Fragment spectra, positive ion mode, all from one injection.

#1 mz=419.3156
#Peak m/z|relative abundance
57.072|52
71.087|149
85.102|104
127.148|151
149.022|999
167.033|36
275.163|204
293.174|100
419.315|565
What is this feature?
[M+H]+ of C26H42O4; probably Diisononyl phthalate, CC(C)CCCCCCOC(=O)c1ccccc1C(=O)OCCCCCCC(C)C or a near isomer. Likely class: Benzene and substituted derivatives. Estimated probability 0.76. tR 4.9 min.
Structure candidates for C26H42O4 [M+H]+, most likely first: Diisononyl phthalate, CC(C)CCCCCCOC(=O)c1ccccc1C(=O)OCCCCCCC(C)C 0.76; Bis(3,5,5-trimethylhexyl) phthalate, CC(CCOC(=O)c1ccccc1C(=O)OCCC(C)CC(C)(C)C)CC(C)(C)C 0.08; something else 0.16
Peak formulas, by exact mass: 85.102 = C6H13+; 127.148 = C9H19+; 149.022 = C8H5O3+; 275.163 = C17H23O3+; 293.174 = C17H25O4+; 419.315 = C26H43O4+ precursor

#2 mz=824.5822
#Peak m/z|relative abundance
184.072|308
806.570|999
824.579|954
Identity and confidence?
Tentatively the lipid PC O-38:6;O2 (C46H82NO9P, [M+H]+). Estimated probability 0.53. tR 4.7 min.
Peak formulas, by exact mass: 184.072 = C5H15NO4P+; 806.570 = C46H81NO8P+ loss of H2O; 824.579 = C46H83NO9P+ precursor

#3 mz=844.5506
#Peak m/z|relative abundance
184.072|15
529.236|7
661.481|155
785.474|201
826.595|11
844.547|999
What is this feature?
Likely the lipid PC 38:6;O (C46H80NO9P, [M+Na]+). Estimated probability 0.79. tR 4.5 min.
Peak formulas, by exact mass: 785.474 = C43H71NaO9P+ loss of C3H9N; 844.547 = C46H80NNaO9P+ precursor

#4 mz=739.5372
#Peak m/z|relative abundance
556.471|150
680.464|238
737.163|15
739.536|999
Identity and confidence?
Likely the lipid SM 34:2;O3 (C39H77N2O7P, [M+Na]+). Estimated probability 0.89. tR 5.1 min.
Peak formulas, by exact mass: 680.464 = C36H68NNaO7P+ loss of C3H9N; 739.536 = C39H77N2NaO7P+ precursor

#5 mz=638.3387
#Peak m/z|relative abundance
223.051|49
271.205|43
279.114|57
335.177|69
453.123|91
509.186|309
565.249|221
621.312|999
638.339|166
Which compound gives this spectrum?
Ion formula probably C33H54NO7P2+. Estimated probability 0.59. tR 4.7 min.
Structure candidates for C33H50O7P2 [M+NH4]+, most likely first: CC(C)(C)c1ccc(OP2OCC3(CO2)COP(=O)(Oc2ccc(C(C)(C)C)cc2C(C)(C)C)OC3)c(C(C)(C)C)c1 0.39; something else 0.61
Peak formulas, by exact mass: 223.051 = C11H12O3P+; 271.205 = C19H27O+; 453.123 = C21H27O7P2+; 509.186 = C25H35O7P2+; 565.249 = C29H43O7P2+ loss of C4H11N; 621.312 = C33H51O7P2+ loss of NH3; 638.339 = C33H54NO7P2+ precursor

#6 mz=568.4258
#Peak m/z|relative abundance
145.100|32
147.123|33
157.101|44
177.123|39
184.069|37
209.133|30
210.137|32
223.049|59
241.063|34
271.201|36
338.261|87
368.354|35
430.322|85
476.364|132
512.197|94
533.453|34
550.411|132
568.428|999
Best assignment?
Mass differences fit H2O to 550.411. By mass alone: 157.101 C12H13+, 147.123 C5H15N4O+. tR 4.7 min.

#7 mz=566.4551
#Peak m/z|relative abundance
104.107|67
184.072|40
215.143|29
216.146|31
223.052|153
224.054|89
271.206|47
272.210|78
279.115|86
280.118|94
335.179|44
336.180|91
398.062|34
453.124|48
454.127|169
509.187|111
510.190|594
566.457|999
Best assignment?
Ion formula probably C30H65NO6P+. tR 4.7 min.

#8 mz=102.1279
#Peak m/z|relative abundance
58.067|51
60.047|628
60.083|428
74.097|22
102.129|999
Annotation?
Ion formula probably C6H16N+. Possibly formed in the source. tR 5.0 min.

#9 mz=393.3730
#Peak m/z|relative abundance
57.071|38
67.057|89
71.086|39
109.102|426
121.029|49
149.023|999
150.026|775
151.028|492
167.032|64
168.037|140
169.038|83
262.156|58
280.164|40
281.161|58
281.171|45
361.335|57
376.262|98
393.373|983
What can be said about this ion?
Composition C26H49O2+; not identified further. Another ion of the same compound would help confirm this. tR 4.6 min.

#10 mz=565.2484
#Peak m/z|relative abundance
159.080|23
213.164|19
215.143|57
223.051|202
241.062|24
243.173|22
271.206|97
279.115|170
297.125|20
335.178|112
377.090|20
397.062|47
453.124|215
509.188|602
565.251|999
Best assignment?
Ion formula probably C29H43O7P2+. Estimated probability 0.58. tR 4.7 min.
Peak formulas, by exact mass: 215.143 = C15H19O+; 223.051 = C11H12O3P+; 241.062 = C11H14O4P+; 271.206 = C19H27O+; 397.062 = C17H19O7P2+; 453.124 = C21H27O7P2+; 509.188 = C25H35O7P2+ loss of C4H8; 565.251 = C29H43O7P2+ precursor

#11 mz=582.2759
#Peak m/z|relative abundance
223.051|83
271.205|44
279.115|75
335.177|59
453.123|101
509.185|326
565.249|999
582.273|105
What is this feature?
Ion formula probably C29H46NO7P2+. Estimated probability 0.59. tR 4.7 min.
Peak formulas, by exact mass: 223.051 = C11H12O3P+; 271.205 = C19H27O+; 453.123 = C21H27O7P2+; 509.185 = C25H35O7P2+ loss of C4H11N; 565.249 = C29H43O7P2+ loss of NH3; 582.273 = C29H46NO7P2+ precursor

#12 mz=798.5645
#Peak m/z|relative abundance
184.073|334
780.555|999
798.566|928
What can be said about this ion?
Tentatively the lipid PC 36:4;O (C44H80NO9P, [M+H]+). Estimated probability 0.53. tR 4.9 min.
Peak formulas, by exact mass: 184.073 = C5H15NO4P+; 780.555 = C44H79NO8P+ loss of H2O; 798.566 = C44H81NO9P+ precursor

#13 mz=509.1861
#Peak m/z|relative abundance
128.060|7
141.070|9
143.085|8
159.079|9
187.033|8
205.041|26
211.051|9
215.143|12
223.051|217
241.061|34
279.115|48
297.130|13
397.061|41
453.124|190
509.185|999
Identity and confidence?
Reads as metal adduct ion. Estimated probability 0.66. tR 4.7 min.

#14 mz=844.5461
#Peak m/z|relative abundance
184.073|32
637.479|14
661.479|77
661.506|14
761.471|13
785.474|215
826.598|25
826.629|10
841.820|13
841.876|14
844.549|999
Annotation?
Likely the lipid PC 38:6;O (C46H80NO9P, [M+Na]+). A better scan would help confirm this. Estimated probability 0.77. tR 4.9 min.
Peak formulas, by exact mass: 785.474 = C43H71NaO9P+ loss of C3H9N; 844.549 = C46H80NNaO9P+ precursor

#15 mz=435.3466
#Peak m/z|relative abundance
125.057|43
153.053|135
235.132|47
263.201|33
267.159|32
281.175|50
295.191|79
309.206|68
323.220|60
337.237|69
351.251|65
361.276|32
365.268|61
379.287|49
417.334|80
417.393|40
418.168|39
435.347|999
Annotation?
Ion formula probably C27H47O4+. Estimated probability 0.78. tR 4.5 min.
Peak formulas, by exact mass: 235.132 = C14H19O3+; 263.201 = C17H27O2+; 267.159 = C15H23O4+; 281.175 = C16H25O4+; 295.191 = C17H27O4+; 309.206 = C18H29O4+; 323.220 = C19H31O4+; 337.237 = C20H33O4+ loss of C7H14; 351.251 = C21H35O4+ loss of C6H12; 365.268 = C22H37O4+ loss of C5H10; 417.334 = C27H45O3+ loss of H2O; 435.347 = C27H47O4+ precursor

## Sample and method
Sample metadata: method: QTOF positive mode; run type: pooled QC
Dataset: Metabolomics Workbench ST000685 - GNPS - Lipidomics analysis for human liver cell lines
Tags: Metabolomics Workbench, ST000685, MS analysis
Repository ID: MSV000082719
